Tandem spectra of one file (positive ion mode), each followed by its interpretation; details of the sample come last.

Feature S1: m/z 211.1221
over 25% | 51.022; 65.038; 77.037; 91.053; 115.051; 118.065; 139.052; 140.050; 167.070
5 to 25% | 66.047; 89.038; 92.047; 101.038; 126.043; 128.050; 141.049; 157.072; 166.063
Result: Ion C14H15N2+, likely [M+H]+ of C14H14N2; structure open. (p = 0.87). Observed at 1.9 min.
Possible structures for C14H14N2 [M+H]+ (probability): N,N-diphenylaziridin-1-amine, c1ccc(N(c2ccccc2)N2CC2)cc1 (0.07); 2-ethenyl-1,1-diphenylhydrazine, C=CNN(c1ccccc1)c1ccccc1 (0.05); none of these (0.88)
Assigned peaks: 51.022 C4H3+ loss of C10H12N2; 65.038 C5H5+ loss of C9H10N2; 77.037 C6H5+ loss of C8H10N2; 89.038 C7H5+ loss of C7H10N2; 91.053 C7H7+ loss of C7H8N2; 101.038 C8H5+ loss of C6H10N2; 118.065 C8H8N+ loss of C6H7N; 128.050 C9H6N+ loss of C5H9N; 140.050 C10H6N+ loss of C4H9N; 166.063 C12H8N+ loss of C2H7N

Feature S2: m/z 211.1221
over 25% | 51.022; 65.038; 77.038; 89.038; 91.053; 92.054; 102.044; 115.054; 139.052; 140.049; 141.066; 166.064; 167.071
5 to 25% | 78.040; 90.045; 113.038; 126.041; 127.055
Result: Ion C14H15N2+, likely [M+H]+ of C14H14N2; structure open. (p = 0.88). Observed at 1.9 min.
Possible structures for C14H14N2 [M+H]+ (probability): N,N-diphenylaziridin-1-amine, c1ccc(N(c2ccccc2)N2CC2)cc1 (0.07); 2-ethenyl-1,1-diphenylhydrazine, C=CNN(c1ccccc1)c1ccccc1 (0.05); none of these (0.88)
Assigned peaks: 51.022 C4H3+ loss of C10H12N2; 65.038 C5H5+ loss of C9H10N2; 77.038 C6H5+ loss of C8H10N2; 89.038 C7H5+ loss of C7H10N2; 91.053 C7H7+ loss of C7H8N2; 113.038 C9H5+ loss of C5H10N2; 115.054 C9H7+ loss of C5H8N2; 127.055 C10H7+ loss of C4H8N2; 140.049 C10H6N+ loss of C4H9N; 166.064 C12H8N+ loss of C2H7N

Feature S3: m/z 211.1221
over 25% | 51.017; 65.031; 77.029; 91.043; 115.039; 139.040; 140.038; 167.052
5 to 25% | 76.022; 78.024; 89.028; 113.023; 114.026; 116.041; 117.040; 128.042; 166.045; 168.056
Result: Ion formula probably C14H15N2+. A better scan would help confirm this. Some main peaks are unassigned, so the spectrum may be mixed. Observed at 1.9 min.

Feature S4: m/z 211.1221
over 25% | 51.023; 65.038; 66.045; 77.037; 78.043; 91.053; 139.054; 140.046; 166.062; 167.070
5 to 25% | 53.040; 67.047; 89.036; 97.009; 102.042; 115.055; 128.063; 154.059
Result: Ion C14H15N2+, likely [M+H]+ of C14H14N2; structure open. A better scan would help confirm this. (p = 0.79). Observed at 1.9 min.
Assigned peaks: 51.023 C4H3+ loss of C10H12N2; 65.038 C5H5+ loss of C9H10N2; 77.037 C6H5+ loss of C8H10N2; 91.053 C7H7+ loss of C7H8N2; 115.055 C9H7+ loss of C5H8N2; 139.054 C11H7+ loss of C3H8N2

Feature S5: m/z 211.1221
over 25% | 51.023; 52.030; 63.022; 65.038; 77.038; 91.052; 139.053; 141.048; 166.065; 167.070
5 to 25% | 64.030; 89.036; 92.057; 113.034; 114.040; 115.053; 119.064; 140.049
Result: Ion C14H15N2+, likely [M+H]+ of C14H14N2; structure open. (p = 0.87). Observed at 1.9 min.
Possible structures for C14H14N2 [M+H]+ (probability): N,N-diphenylaziridin-1-amine, c1ccc(N(c2ccccc2)N2CC2)cc1 (0.07); 2-ethenyl-1,1-diphenylhydrazine, C=CNN(c1ccccc1)c1ccccc1 (0.05); none of these (0.88)
Assigned peaks: 51.023 C4H3+ loss of C10H12N2; 63.022 C5H3+ loss of C9H12N2; 65.038 C5H5+ loss of C9H10N2; 77.038 C6H5+ loss of C8H10N2; 115.053 C9H7+ loss of C5H8N2; 139.053 C11H7+ loss of C3H8N2; 140.049 C10H6N+ loss of C4H9N; 166.065 C12H8N+ loss of C2H7N

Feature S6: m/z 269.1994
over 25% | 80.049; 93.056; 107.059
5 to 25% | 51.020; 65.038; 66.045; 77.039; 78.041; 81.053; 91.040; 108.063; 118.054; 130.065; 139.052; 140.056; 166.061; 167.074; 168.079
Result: [M+H]+ of C18H24N2, probably 6PPD, CC(C)CC(C)Nc1ccc(Nc2ccccc2)cc1. Likely class: Organonitrogen compounds. (p = 0.87). Observed at 1.9 min.
Possible structures for C18H24N2 [M+H]+ (probability): 6PPD, CC(C)CC(C)Nc1ccc(Nc2ccccc2)cc1 (0.87); 4-N-hexan-2-yl-1-N-phenylbenzene-1,4-diamine, CCCCC(C)Nc1ccc(Nc2ccccc2)cc1 (0.04); none of these (0.09)
Assigned peaks: 65.038 C5H5+; 77.039 C6H5+ phenyl; 80.049 C5H6N+ loss of C13H19N; 107.059 C6H7N2+ loss of C12H18; 130.065 C9H8N+ loss of C9H17N; 168.079 C12H10N+ loss of C6H15N

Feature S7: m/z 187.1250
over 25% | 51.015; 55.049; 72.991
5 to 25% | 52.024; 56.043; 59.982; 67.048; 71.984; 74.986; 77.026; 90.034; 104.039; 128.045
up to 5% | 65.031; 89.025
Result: Ion formula probably C9H19N2S+. A better scan would help confirm this. Some main peaks are unassigned, so the spectrum may be mixed. Observed at 1.8 min.

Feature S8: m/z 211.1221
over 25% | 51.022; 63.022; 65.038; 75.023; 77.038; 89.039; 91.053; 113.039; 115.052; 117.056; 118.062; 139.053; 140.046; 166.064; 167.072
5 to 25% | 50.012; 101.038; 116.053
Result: Ion C14H15N2+, likely [M+H]+ of C14H14N2; structure open. (p = 0.88). Observed at 1.9 min.
Possible structures for C14H14N2 [M+H]+ (probability): N,N-diphenylaziridin-1-amine, c1ccc(N(c2ccccc2)N2CC2)cc1 (0.07); 2-ethenyl-1,1-diphenylhydrazine, C=CNN(c1ccccc1)c1ccccc1 (0.05); none of these (0.88)
Assigned peaks: 51.022 C4H3+ loss of C10H12N2; 63.022 C5H3+ loss of C9H12N2; 65.038 C5H5+ loss of C9H10N2; 77.038 C6H5+ loss of C8H10N2; 89.039 C7H5+ loss of C7H10N2; 91.053 C7H7+ loss of C7H8N2; 101.038 C8H5+ loss of C6H10N2; 113.039 C9H5+ loss of C5H10N2; 139.053 C11H7+ loss of C3H8N2; 166.064 C12H8N+ loss of C2H7N

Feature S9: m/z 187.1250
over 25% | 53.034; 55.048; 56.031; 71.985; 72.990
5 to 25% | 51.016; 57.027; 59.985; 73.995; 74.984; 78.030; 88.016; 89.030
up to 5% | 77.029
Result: Ion formula probably C9H19N2S+. A better scan would help confirm this. Some main peaks are unassigned, so the spectrum may be mixed. Observed at 1.8 min.

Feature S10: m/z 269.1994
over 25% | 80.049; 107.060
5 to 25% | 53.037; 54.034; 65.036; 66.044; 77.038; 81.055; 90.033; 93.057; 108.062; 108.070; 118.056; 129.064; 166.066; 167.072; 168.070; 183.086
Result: [M+H]+ of C18H24N2, probably 6PPD, CC(C)CC(C)Nc1ccc(Nc2ccccc2)cc1. Likely class: Organonitrogen compounds. (p = 0.88). Observed at 1.8 min.
Possible structures for C18H24N2 [M+H]+ (probability): 6PPD, CC(C)CC(C)Nc1ccc(Nc2ccccc2)cc1 (0.88); 4-N-hexan-2-yl-1-N-phenylbenzene-1,4-diamine, CCCCC(C)Nc1ccc(Nc2ccccc2)cc1 (0.04); none of these (0.08)
Assigned peaks: 53.037 C4H5+; 54.034 C3H4N+; 77.038 C6H5+ phenyl; 80.049 C5H6N+ loss of C13H19N; 90.033 C6H4N+ loss of C12H21N; 107.060 C6H7N2+ loss of C12H18

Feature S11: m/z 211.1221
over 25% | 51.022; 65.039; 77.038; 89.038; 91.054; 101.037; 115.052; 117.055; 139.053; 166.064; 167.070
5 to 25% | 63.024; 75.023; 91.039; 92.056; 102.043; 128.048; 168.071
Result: Ion C14H15N2+, likely [M+H]+ of C14H14N2; structure open. (p = 0.87). Observed at 1.9 min.
Possible structures for C14H14N2 [M+H]+ (probability): N,N-diphenylaziridin-1-amine, c1ccc(N(c2ccccc2)N2CC2)cc1 (0.07); 2-ethenyl-1,1-diphenylhydrazine, C=CNN(c1ccccc1)c1ccccc1 (0.05); none of these (0.88)
Assigned peaks: 51.022 C4H3+ loss of C10H12N2; 63.024 C5H3+ loss of C9H12N2; 65.039 C5H5+ loss of C9H10N2; 77.038 C6H5+ loss of C8H10N2; 89.038 C7H5+ loss of C7H10N2; 91.054 C7H7+ loss of C7H8N2; 101.037 C8H5+ loss of C6H10N2; 128.048 C9H6N+ loss of C5H9N; 139.053 C11H7+ loss of C3H8N2; 166.064 C12H8N+ loss of C2H7N

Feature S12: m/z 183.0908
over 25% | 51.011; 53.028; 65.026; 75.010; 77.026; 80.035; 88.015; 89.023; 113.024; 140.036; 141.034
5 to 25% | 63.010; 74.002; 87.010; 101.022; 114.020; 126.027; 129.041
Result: Ion C12H11N2+, likely [M+H]+ of C12H10N2; structure open. A better scan would help confirm this. (p = 0.90). Observed at 1.8 min.
Possible structures for C12H10N2 [M+H]+ (probability): Azobenzene, c1ccc(N=Nc2ccccc2)cc1 (0.14); 9H-carbazol-3-amine, Nc1ccc2[nH]c3ccccc3c2c1 (0.06); 5,10-dihydrophenazine, c1ccc2c(c1)Nc1ccccc1N2 (0.05); none of these (0.75)

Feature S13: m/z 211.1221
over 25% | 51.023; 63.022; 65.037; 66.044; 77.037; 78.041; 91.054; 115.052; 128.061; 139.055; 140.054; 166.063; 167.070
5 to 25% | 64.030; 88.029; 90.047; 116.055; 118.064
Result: Ion C14H15N2+, likely [M+H]+ of C14H14N2; structure open. (p = 0.87). Observed at 1.9 min.
Possible structures for C14H14N2 [M+H]+ (probability): N,N-diphenylaziridin-1-amine, c1ccc(N(c2ccccc2)N2CC2)cc1 (0.07); 2-ethenyl-1,1-diphenylhydrazine, C=CNN(c1ccccc1)c1ccccc1 (0.05); none of these (0.88)
Assigned peaks: 51.023 C4H3+ loss of C10H12N2; 63.022 C5H3+ loss of C9H12N2; 65.037 C5H5+ loss of C9H10N2; 77.037 C6H5+ loss of C8H10N2; 91.054 C7H7+ loss of C7H8N2; 118.064 C8H8N+ loss of C6H7N; 139.055 C11H7+ loss of C3H8N2; 166.063 C12H8N+ loss of C2H7N

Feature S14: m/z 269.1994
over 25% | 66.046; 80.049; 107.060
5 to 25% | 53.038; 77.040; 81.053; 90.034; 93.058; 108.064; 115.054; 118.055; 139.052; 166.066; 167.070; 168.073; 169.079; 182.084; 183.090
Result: [M+H]+ of C18H24N2, probably 6PPD, CC(C)CC(C)Nc1ccc(Nc2ccccc2)cc1. (p = 0.88). Observed at 1.9 min.
Possible structures for C18H24N2 [M+H]+ (probability): 6PPD, CC(C)CC(C)Nc1ccc(Nc2ccccc2)cc1 (0.88); 4-N-hexan-2-yl-1-N-phenylbenzene-1,4-diamine, CCCCC(C)Nc1ccc(Nc2ccccc2)cc1 (0.04); none of these (0.08)
Assigned peaks: 53.038 C4H5+; 77.040 C6H5+ phenyl; 80.049 C5H6N+ loss of C13H19N; 90.034 C6H4N+ loss of C12H21N; 107.060 C6H7N2+ loss of C12H18; 115.054 C9H7+ loss of C9H18N2; 139.052 C11H7+ loss of C7H18N2; 183.090 C12H11N2+ loss of C6H14

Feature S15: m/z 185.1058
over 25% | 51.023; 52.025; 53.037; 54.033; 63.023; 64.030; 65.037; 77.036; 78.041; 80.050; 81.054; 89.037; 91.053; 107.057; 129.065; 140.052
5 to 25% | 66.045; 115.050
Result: Ion C12H13N2+, likely [M+H]+ of C12H12N2; structure open. Some main peaks are unassigned, so the spectrum may be mixed. Observed at 1.9 min.

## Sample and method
Source: Antarctic bacteria
Instrument: Agilent QTOF
Preparation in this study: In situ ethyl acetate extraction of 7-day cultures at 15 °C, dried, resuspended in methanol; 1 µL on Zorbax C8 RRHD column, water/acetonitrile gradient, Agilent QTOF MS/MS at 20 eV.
Sample: medium: YES
Project: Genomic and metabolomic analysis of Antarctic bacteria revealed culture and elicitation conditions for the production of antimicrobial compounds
